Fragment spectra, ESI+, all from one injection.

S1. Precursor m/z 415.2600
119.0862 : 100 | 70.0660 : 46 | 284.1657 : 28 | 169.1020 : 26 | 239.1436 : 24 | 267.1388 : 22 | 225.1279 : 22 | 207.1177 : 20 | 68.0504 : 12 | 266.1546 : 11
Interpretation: Low-mass fragments fit 169.1020 C13H13+, 119.0862 C9H11+. It comes off at 730 s.

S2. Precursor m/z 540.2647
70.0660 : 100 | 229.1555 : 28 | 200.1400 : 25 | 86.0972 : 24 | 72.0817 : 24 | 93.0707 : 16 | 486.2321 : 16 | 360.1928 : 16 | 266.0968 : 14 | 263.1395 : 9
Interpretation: Tentative composition C27H42NO8S+. Another ion of the same compound would help confirm this. It comes off at 718 s.
Peak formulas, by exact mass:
486.2321 = C27H36NO5S+ loss of 3 H2O
360.1928 = C25H28S+•
266.0968 = C20H12N+
93.0707 = C7H9+
86.0972 = C5H12N+
72.0817 = C4H10N+
70.0660 = C4H8N+

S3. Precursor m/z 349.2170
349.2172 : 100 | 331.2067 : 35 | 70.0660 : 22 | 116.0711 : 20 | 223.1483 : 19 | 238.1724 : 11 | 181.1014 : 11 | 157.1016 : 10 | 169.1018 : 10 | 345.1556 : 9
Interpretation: Neutral losses: H2O to 331.2067. Low-mass fragments fit 169.1018 C13H13+, 157.1016 C12H13+, 116.0711 C5H10NO2+. It comes off at 712 s.

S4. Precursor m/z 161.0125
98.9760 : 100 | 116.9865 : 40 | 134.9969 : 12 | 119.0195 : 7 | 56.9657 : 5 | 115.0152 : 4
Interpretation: Probably not a sample metabolite as such: magnesium adduct ion, MgC4H9O3S+. It comes off at 732 s.

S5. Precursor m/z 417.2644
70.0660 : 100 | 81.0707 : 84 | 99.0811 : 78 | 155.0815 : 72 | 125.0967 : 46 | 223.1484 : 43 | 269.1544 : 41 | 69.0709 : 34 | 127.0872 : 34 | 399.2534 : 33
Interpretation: Neutral losses: H2O to 399.2534. Low-mass fragments fit 127.0872 C6H11N2O+, 125.0967 C8H13O+, 99.0811 C6H11O+, 81.0707 C6H9+. It comes off at 727 s.

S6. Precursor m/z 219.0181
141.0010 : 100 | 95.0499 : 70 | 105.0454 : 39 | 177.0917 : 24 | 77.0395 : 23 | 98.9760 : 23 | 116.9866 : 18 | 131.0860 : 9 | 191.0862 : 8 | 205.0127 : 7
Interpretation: Low-mass fragments fit 105.0454 C6H5N2+. It comes off at 728 s.

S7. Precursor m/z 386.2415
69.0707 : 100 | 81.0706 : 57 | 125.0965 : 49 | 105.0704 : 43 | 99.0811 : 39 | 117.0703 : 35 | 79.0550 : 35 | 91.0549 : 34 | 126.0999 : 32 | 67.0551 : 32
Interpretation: Low-mass fragments fit 125.0965 C8H13O+, 117.0703 C9H9+, 105.0704 C8H9+, 99.0811 C6H11O+, 91.0549 C7H7+, 81.0706 C6H9+, 79.0550 C6H7+. Often a marker: 91.0549 (benzyl or tropylium); isomers are possible. It comes off at 712 s.

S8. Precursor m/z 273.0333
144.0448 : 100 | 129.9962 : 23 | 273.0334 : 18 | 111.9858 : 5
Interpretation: [M+H]+ of C13H8N2O3S, probably Indolokine A5, O=C(O)c1csc(C(=O)c2c[nH]c3ccccc23)n1. Class: Indoles and derivatives. It comes off at 726 s.
Peak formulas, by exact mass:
273.0334 = C13H9N2O3S+ (precursor)
144.0448 = C9H6NO+ from *C(=O)c1c[nH]c2ccccc12
129.9962 = C4H4NO2S+ from *c1nc(C(=O)O)cs1
111.9858 = C4H2NOS+
Ranked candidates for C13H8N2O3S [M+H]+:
0.73 Indolokine A5, O=C(O)c1csc(C(=O)c2c[nH]c3ccccc23)n1
0.03 1H-indole-3-carbonyl 1,3-thiazole-4-carboxylate, O=C(OC(=O)c1c[nH]c2ccccc12)c1cscn1
0.24 other

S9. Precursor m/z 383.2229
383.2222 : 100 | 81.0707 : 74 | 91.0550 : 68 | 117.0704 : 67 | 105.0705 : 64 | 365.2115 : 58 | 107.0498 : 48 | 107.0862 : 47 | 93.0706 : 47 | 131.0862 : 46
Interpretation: Neutral losses: H2O to 365.2115. Low-mass fragments fit 131.0862 C10H11+, 117.0704 C9H9+, 107.0862 C8H11+, 107.0498 C7H7O+, 105.0705 C8H9+, 93.0706 C7H9+, 91.0550 C7H7+, 81.0707 C6H9+. Often a marker: 91.0550 (benzyl or tropylium); isomers are possible. It comes off at 715 s.

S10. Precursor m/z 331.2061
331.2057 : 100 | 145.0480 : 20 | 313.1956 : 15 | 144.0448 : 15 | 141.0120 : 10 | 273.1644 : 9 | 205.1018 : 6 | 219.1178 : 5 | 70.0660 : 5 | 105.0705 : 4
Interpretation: Neutral losses: H2O to 313.1956. Low-mass fragments fit 105.0705 C8H9+. It comes off at 727 s.

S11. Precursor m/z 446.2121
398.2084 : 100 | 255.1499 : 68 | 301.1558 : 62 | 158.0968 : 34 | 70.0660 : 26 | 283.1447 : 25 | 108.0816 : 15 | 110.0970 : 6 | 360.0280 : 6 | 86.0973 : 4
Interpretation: Tentative formulas, best first: C23H32N3O4S+ 0.75. The first would be C23H31N3O4S as [M+H]+. Under C23H32N3O4S+: assigned ions: 398.2084 C22H28N3O4+, 301.1558 C17H21N2O3+, 283.1447 C17H19N2O2+, 255.1499 C16H19N2O+, 158.0968 C11H12N+, 110.0970 C7H12N+, 108.0816 C7H10N+, 86.0973 C5H12N+, 70.0660 C4H8N+. Neutral losses: CH4S to 398.2084. It comes off at 717 s.

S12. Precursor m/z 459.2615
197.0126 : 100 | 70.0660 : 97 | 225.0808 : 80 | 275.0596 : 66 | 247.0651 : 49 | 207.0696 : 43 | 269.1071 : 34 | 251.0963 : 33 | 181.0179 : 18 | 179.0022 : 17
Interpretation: The ion is C24H35N4O5+. This scan alone may not settle the call. It comes off at 738 s.

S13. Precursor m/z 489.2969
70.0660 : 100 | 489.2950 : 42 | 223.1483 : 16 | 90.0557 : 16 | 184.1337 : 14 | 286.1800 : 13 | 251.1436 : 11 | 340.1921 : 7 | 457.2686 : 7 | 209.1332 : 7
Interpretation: Low-mass fragments fit 90.0557 C3H8NO2+. It comes off at 716 s.

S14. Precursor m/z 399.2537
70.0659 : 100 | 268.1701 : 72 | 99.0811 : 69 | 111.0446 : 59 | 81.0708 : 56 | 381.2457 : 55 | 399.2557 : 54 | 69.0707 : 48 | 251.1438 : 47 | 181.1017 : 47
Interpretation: Low-mass fragments fit 111.0446 C6H7O2+, 99.0811 C6H11O+. It comes off at 727 s.

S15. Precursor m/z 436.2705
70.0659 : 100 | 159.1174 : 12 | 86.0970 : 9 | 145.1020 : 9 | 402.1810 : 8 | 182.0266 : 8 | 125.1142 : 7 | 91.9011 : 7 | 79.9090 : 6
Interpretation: Tentative composition C24H38NO6+. It comes off at 716 s.
Peak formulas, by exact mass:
159.1174 = C12H15+
145.1020 = C11H13+
86.0970 = C5H12N+
70.0659 = C4H8N+

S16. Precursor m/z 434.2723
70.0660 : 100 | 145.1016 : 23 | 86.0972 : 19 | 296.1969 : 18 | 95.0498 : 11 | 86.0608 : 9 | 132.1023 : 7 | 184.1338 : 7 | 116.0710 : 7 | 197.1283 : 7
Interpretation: Low-mass fragments fit 145.1016 C11H13+, 132.1023 C6H14NO2+, 116.0710 C5H10NO2+, 95.0498 C6H7O+, 86.0972 C5H12N+, 86.0608 C4H8NO+. Often a marker: 86.0972 (leucine or isoleucine immonium); isomers are possible. It comes off at 719 s.

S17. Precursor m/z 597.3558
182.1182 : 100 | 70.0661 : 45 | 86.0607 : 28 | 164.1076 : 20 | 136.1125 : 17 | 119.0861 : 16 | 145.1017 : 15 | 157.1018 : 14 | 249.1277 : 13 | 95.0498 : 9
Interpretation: Tentative composition C34H49N2O7+. Another ion of the same compound would help confirm this. It comes off at 738 s.
Peak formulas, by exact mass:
249.1277 = C18H17O+
182.1182 = C10H16NO2+
164.1076 = C10H14NO+
157.1018 = C12H13+
145.1017 = C11H13+
136.1125 = C9H14N+
119.0861 = C9H11+
95.0498 = C6H7O+
86.0607 = C4H8NO+
70.0661 = C4H8N+

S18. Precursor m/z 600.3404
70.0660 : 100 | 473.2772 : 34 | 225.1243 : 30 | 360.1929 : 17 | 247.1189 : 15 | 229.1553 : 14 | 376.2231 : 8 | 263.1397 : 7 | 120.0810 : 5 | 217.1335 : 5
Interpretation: Likely formula C31H45N5O7 ([M+H]+, ion C31H46N5O7+). It comes off at 725 s.
Peak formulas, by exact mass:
473.2772 = C25H37N4O5+
360.1929 = C19H26N3O4+
263.1397 = C14H19N2O3+
229.1553 = C11H21N2O3+
225.1243 = C11H17N2O3+
217.1335 = C13H17N2O+
120.0810 = C8H10N+
70.0660 = C4H8N+

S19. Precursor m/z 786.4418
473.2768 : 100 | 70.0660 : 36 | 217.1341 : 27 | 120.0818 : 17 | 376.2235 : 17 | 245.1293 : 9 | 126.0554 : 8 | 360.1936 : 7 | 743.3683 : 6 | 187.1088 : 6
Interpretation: Low-mass fragments fit 126.0554 C6H8NO2+. It comes off at 721 s.

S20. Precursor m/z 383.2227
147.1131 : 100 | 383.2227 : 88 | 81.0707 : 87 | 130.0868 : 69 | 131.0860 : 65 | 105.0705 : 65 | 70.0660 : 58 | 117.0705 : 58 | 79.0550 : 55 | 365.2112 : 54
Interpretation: Low-mass fragments fit 147.1131 C6H15N2O2+, 131.0860 C10H11+, 130.0868 C6H12NO2+, 117.0705 C9H9+, 105.0705 C8H9+, 81.0707 C6H9+, 79.0550 C6H7+. It comes off at 736 s.

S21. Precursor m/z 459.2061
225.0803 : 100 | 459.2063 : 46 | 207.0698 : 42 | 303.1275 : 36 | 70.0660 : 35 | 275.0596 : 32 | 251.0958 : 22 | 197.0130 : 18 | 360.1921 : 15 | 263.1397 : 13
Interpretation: Unknown. It comes off at 731 s.

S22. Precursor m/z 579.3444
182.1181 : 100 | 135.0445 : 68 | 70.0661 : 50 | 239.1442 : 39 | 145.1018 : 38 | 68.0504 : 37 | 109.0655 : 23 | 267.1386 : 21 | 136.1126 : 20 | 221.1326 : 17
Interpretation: Tentative composition C34H47N2O6+. It comes off at 734 s.
Peak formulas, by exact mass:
267.1386 = C18H19O2+
239.1442 = C17H19O+
221.1326 = C17H17+
182.1181 = C10H16NO2+
145.1018 = C11H13+
136.1126 = C9H14N+
135.0445 = C8H7O2+
109.0655 = C7H9O+
70.0661 = C4H8N+
68.0504 = C4H6N+

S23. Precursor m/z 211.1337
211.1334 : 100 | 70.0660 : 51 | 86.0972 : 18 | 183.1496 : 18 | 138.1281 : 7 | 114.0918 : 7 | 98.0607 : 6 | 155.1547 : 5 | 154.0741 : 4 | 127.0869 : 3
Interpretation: Low-mass fragments fit 138.1281 C9H16N+, 86.0972 C5H12N+. Often a marker: 86.0972 (leucine or isoleucine immonium); isomers are possible. It comes off at 720 s.

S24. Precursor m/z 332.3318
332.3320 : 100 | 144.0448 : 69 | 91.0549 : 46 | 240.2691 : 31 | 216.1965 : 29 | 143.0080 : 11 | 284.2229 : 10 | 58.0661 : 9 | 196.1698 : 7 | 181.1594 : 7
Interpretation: The ion is C23H42N+. This scan alone may not settle the call. It comes off at 709 s.

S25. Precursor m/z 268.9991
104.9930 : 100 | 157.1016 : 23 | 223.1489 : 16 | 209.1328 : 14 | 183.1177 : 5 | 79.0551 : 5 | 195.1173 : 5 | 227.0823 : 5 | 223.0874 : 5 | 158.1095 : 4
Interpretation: Probably not a sample metabolite as such: salt cluster ion, C6H9O6Na4+. It comes off at 723 s.

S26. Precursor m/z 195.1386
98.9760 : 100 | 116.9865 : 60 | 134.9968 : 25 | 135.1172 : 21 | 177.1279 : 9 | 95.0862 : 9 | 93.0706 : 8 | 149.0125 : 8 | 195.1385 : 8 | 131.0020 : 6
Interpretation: Tentative composition C12H19O2+. Much of the strong signal is not assigned to this ion. It comes off at 717 s.

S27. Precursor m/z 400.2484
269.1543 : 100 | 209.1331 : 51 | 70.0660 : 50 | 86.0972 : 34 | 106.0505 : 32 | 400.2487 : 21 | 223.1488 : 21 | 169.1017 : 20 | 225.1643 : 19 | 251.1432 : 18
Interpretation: Low-mass fragments fit 169.1017 C13H13+, 106.0505 C3H8NO3+, 86.0972 C5H12N+. Often a marker: 86.0972 (leucine or isoleucine immonium); isomers are possible. It comes off at 708 s.

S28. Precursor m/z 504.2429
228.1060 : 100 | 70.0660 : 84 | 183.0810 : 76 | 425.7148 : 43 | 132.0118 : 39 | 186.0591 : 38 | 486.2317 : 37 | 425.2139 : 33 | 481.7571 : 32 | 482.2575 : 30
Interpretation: Tentative composition C27H38NO6S+. Another ion of the same compound would help confirm this. It comes off at 718 s.
Peak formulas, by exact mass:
486.2317 = C27H36NO5S+ loss of H2O
228.1060 = C11H18NO2S+
186.0591 = C8H12NO2S+
183.0810 = C13H11O+
132.0118 = C4H6NO2S+
70.0660 = C4H8N+

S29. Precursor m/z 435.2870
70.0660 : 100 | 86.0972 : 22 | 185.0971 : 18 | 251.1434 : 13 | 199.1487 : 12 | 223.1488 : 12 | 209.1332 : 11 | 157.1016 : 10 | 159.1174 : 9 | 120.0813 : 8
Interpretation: Tentative composition C24H39N2O5+. This scan alone may not settle the call. It comes off at 719 s.
Peak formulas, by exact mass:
223.1488 = C17H19+
209.1332 = C16H17+
199.1487 = C15H19+
185.0971 = C13H13O+
159.1174 = C12H15+
157.1016 = C12H13+
120.0813 = C8H10N+
86.0972 = C5H12N+
70.0660 = C4H8N+

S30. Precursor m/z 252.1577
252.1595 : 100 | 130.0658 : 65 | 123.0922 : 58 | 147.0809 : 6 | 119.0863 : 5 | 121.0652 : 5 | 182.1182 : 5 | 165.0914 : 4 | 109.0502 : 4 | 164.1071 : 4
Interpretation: The ion is C12H23NNaO3+. Another ion of the same compound would help confirm this. It comes off at 732 s.

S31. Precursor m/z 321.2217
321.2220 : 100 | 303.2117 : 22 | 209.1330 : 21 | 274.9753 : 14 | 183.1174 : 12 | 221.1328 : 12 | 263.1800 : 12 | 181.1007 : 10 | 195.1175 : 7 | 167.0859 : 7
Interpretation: Neutral losses: H2O to 303.2117. It comes off at 726 s.

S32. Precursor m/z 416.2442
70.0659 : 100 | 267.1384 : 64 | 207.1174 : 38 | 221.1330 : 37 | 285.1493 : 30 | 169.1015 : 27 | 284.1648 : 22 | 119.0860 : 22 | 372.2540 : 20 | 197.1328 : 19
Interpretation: Tentative composition C24H34NO5+. It comes off at 712 s.
Peak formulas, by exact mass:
372.2540 = C23H34NO3+ loss of CO2
285.1493 = C18H21O3+
284.1648 = C18H22NO2+
267.1384 = C18H19O2+
221.1330 = C17H17+
207.1174 = C16H15+
197.1328 = C15H17+
169.1015 = C13H13+
119.0860 = C9H11+
70.0659 = C4H8N+

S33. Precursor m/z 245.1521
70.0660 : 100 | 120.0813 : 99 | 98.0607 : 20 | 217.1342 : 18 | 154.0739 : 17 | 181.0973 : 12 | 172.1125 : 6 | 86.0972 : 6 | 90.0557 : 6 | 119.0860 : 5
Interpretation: Low-mass fragments fit 172.1125 C12H14N+, 98.0607 C5H8NO+, 90.0557 C3H8NO2+, 86.0972 C5H12N+. It comes off at 733 s.

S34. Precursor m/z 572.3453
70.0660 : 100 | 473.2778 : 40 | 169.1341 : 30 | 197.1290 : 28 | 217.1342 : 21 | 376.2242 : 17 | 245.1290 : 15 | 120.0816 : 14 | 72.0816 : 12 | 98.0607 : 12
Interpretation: [M+H]+ of C30H45N5O6; a weak lead is CC(C)CC(NC(=O)C(Cc1ccccc1)NC(=O)C1CCCN1C(=O)C1CCCN1C(=O)C(N)C(C)C)C(=O)O or something close to it. Class: Polypeptides. It comes off at 731 s.
Peak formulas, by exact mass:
473.2778 = C25H37N4O5+ loss of C5H9NO
376.2242 = C20H30N3O4+
245.1290 = C14H17N2O2+
217.1342 = C13H17N2O+
197.1290 = C10H17N2O2+
169.1341 = C9H17N2O+
120.0816 = C8H10N+
98.0607 = C5H8NO+
72.0816 = C4H10N+
70.0660 = C4H8N+
Ranked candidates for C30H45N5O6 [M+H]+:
0.51 CC(C)CC(NC(=O)C(Cc1ccccc1)NC(=O)C1CCCN1C(=O)C1CCCN1C(=O)C(N)C(C)C)C(=O)O
0.49 other

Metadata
Species: Bacillus amyloliquefaciens
Instrument: Q Exactive
Preparation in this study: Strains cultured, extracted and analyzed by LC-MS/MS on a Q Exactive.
Sample metadata: strain: GZYCT-4
Study: Tiny Earth JGI strains Batch 1
Repository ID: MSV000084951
